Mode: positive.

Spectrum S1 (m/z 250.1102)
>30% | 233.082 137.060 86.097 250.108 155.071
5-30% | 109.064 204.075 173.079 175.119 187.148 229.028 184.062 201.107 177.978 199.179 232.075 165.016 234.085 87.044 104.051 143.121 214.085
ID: Losses from the precursor: NH3 to 233.082. Candidate ion formulas, none certain: C10H20NO4S+ (score 0.81, explains 54%). Top candidate: [M+H]+ of C10H19NO4S. Under C10H20NO4S+: peaks explained: 233.082 C10H17O4S+, 184.062 C5H14NO4S+, 173.079 C8H13O4+, 137.060 C8H9O2+, 109.064 C7H9O+, 87.044 C4H7O2+, 86.097 C5H12N+. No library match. Eluted at 2.2 min.

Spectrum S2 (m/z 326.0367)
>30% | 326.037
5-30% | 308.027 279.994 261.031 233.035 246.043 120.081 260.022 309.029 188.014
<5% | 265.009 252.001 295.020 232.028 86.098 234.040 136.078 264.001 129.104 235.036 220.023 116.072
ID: [M+H]+ of C11H11N5O3S2, probably Urothion, CSc1c(C(O)CO)sc2nc3nc(N)[nH]c(=O)c3nc12. (p = 0.75). Eluted at 2.3 min.
Annotated peaks: 120.081 = C8H10N+ | 232.028 = C9H6N5OS+ | 246.043 = C10H8N5OS+ | 252.001 = C8H6N5OS2+ | 260.022 = C10H6N5O2S+ | 264.001 = C9H6N5OS2+ (*c1sc2nc3nc(N)[nH]c(=O)c3nc2c1SC) | 279.994 = C9H6N5O2S2+ | 308.027 = C11H10N5O2S2+ | 326.037 = C11H12N5O3S2+ precursor
Ranked candidates for C11H11N5O3S2 [M+H]+: Urothion, CSc1c(C(O)CO)sc2nc3nc(N)[nH]c(=O)c3nc12 75% | something else 25%

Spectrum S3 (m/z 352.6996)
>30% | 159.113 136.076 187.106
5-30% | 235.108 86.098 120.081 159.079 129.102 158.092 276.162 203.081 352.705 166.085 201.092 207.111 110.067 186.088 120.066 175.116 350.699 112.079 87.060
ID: By mass alone: 136.076 C8H10NO+, 120.081 C8H10N+, 120.066 C4H10NO3+. Commonly read as 136.076 (tyrosine immonium), 120.081 (phenylalanine immonium), though other structures fit. No formula scored well. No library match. Eluted at 2.3 min.

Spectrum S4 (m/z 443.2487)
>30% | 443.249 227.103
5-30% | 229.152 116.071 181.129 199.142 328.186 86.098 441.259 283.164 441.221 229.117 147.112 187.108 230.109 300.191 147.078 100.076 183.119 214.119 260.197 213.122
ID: Ion C20H35N4O7+, likely [M+H]+ of C20H34N4O7; structure open. A better scan would help confirm this. (p = 0.74). Eluted at 2.3 min.
Annotated peaks: 100.076 = C5H10NO+ | 116.071 = C5H10NO2+ | 147.112 = C6H15N2O2+ | 181.129 = C5H17N4O3+ | 187.108 = C8H15N2O3+ | 199.142 = C10H19N2O2+ | 213.122 = C10H17N2O3+ | 214.119 = C9H16N3O3+ | 227.103 = C10H15N2O4+ | 229.117 = C10H17N2O4+ | 229.152 = C11H21N2O3+ | 260.197 = C12H26N3O3+ | 283.164 = C14H23N2O4+ | 300.191 = C14H26N3O4+ | 328.186 = C15H26N3O5+ | 443.249 = C20H35N4O7+ precursor

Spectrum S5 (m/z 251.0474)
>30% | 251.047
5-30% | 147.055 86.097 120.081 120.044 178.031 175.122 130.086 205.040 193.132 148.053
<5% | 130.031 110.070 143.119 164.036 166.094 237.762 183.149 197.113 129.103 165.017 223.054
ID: By mass alone: 120.081 C8H10N+. Commonly read as 120.081 (phenylalanine immonium), though other structures fit. No formula scored well. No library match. Eluted at 2.3 min.

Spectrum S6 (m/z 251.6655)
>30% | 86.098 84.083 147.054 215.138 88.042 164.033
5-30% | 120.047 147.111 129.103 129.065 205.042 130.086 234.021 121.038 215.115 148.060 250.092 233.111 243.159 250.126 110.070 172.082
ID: No formula scored well. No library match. Eluted at 2.3 min.

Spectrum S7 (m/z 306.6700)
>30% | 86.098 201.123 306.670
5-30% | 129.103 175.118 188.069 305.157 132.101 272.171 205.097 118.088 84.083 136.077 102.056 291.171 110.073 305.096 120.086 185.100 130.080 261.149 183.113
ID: No formula scored well. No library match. Eluted at 2.4 min.

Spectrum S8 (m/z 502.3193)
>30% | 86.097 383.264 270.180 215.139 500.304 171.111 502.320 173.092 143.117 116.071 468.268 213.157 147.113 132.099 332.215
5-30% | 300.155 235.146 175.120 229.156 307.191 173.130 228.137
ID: By mass alone: 116.071 C5H10NO2+, 86.097 C5H12N+. Commonly read as 86.097 (leucine or isoleucine immonium), though other structures fit. No formula scored well. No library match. Eluted at 2.9 min.

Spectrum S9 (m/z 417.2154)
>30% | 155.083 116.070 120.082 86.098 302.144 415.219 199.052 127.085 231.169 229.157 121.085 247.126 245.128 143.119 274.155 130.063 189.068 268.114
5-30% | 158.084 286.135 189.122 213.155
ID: By mass alone: 121.085 C5H13O3+, 120.082 C8H10N+, 116.070 C5H10NO2+. Commonly read as 120.082 (phenylalanine immonium), though other structures fit. No formula scored well. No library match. Eluted at 3.0 min.

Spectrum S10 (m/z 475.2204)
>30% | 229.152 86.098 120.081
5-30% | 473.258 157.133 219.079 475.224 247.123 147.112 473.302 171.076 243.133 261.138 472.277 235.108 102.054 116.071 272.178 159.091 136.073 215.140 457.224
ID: Tentative composition C20H35N4O7S+. A better scan would help confirm this. Eluted at 3.1 min.

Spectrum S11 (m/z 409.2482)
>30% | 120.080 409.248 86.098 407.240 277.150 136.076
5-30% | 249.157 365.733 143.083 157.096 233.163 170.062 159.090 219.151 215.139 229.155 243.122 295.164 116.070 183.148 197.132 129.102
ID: By mass alone: 120.080 C8H10N+, 116.070 C5H10NO2+. Commonly read as 120.080 (phenylalanine immonium), though other structures fit. No formula scored well. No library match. Eluted at 3.1 min.

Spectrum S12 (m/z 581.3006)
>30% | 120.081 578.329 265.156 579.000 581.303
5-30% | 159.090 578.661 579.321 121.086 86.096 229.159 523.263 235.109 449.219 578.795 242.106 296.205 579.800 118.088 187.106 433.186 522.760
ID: By mass alone: 120.081 C8H10N+, 86.096 C5H12N+. Commonly read as 120.081 (phenylalanine immonium), 86.096 (leucine or isoleucine immonium), though other structures fit. No formula scored well. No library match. Eluted at 3.2 min.

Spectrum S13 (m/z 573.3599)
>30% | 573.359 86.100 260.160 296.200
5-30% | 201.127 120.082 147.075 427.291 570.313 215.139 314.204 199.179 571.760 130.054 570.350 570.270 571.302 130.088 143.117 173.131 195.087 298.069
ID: By mass alone: 147.075 C5H11N2O3+. No formula scored well. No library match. Eluted at 3.3 min.

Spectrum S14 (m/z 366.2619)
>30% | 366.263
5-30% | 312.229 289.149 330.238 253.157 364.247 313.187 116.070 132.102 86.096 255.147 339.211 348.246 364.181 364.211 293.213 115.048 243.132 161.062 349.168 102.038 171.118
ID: Losses from the precursor: 3 H2O to 312.229. By mass alone: 132.102 C6H14NO2+, 116.070 C5H10NO2+, 86.096 C5H12N+. Commonly read as 86.096 (leucine or isoleucine immonium), though other structures fit. No formula scored well. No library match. Eluted at 3.4 min.

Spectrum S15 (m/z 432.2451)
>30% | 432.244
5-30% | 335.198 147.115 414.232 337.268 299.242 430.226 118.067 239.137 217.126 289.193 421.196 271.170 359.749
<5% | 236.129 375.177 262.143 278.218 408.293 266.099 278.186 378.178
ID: Tentative composition C21H35N3NaO5+. This ion alone may not settle the call. Eluted at 4.5 min.

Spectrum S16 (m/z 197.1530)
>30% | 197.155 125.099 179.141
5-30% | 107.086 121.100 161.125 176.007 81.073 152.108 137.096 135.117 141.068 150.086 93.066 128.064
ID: Losses from the precursor: H2O to 179.141. By mass alone: 135.117 C10H15+, 107.086 C8H11+. No formula scored well. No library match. Eluted at 5.2 min.

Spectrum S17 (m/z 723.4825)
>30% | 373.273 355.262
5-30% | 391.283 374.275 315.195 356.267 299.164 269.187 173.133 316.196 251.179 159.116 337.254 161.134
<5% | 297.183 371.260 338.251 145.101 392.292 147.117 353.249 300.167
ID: By mass alone: 173.133 C13H17+, 159.116 C12H15+. No formula scored well. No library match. Eluted at 5.3 min.

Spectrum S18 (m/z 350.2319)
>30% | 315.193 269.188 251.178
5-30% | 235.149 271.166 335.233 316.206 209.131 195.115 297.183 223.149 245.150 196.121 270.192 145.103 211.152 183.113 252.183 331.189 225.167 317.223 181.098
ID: Tentative composition C20H32NO4+. A better scan would help confirm this. (p = 0.83). Eluted at 5.3 min.
Annotated peaks: 223.149 = C17H19+ | 235.149 = C18H19+ | 251.178 = C19H23+ | 269.188 = C19H25O+ | 271.166 = C18H23O2+ | 297.183 = C20H25O2+ | 315.193 = C20H27O3+

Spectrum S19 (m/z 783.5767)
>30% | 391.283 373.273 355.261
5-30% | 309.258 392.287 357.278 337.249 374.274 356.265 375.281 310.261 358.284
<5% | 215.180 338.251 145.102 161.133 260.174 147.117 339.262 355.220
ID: Tentative composition C48H79O8+. This spectrum alone may not be enough to confirm it. (p = 0.53). Eluted at 6.4 min.
Annotated peaks: 145.102 = C11H13+ | 215.180 = C16H23+ | 309.258 = C23H33+ | 337.249 = C24H33O+ | 355.261 = C24H35O2+ | 357.278 = C24H37O2+ | 373.273 = C24H37O3+ | 391.283 = C24H39O4+
Ranked candidates for C48H78O8 [M+H]+: CC(CCC(=O)O)C1CCC2C3C(O)CC4CC(OC(=O)CCC(C)C5CCC6C7C(O)CC8CC(O)CCC8(C)C7CC(O)C56C)CCC4(C)C3CCC12C 17% | CC(CCC(=O)OC1CCC2(C)C(C1)CC(O)C1C2CC(O)C2(C)C(C(C)CCC(=O)O)CCC12)C1CCC2C3CCC4CC(O)CCC4(C)C3CC(O)C12C 4% | CC(CCC(=O)OC1CCC2(C)C(C1)CC(O)C1C2CC(O)C2(C)C(C(C)CCC(=O)O)CCC12)C1CCC2C3C(O)CC4CC(O)CCC4(C)C3CCC12C 3% | something else 76%

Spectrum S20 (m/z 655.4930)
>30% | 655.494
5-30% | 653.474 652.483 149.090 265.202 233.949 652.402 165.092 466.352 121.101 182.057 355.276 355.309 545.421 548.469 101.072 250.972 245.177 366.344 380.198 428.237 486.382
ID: Tentative composition C39H68NaO6+. This ion alone may not settle the call. Eluted at 12.2 min.

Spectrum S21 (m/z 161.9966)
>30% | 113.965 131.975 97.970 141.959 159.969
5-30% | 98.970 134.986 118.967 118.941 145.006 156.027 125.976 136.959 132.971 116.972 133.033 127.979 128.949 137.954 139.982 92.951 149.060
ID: Losses from the precursor: HCN to 134.986, 2 H2O to 125.976. Candidate ion formulas, none certain: C3H4N3O3S+ (score 0.23, explains 45%). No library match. Eluted at 15.0 min.

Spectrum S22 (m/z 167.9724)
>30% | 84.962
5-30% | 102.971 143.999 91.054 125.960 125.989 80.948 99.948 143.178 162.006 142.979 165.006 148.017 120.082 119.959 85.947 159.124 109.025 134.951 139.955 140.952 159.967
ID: No formula scored well. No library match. Eluted at 15.0 min.

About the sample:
Organism: Mus musculus
Mass spectrometer: maXis
Preparation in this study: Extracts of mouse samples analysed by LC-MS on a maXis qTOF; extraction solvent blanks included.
Genotype: Pigr knockout
Model: STAM
Title: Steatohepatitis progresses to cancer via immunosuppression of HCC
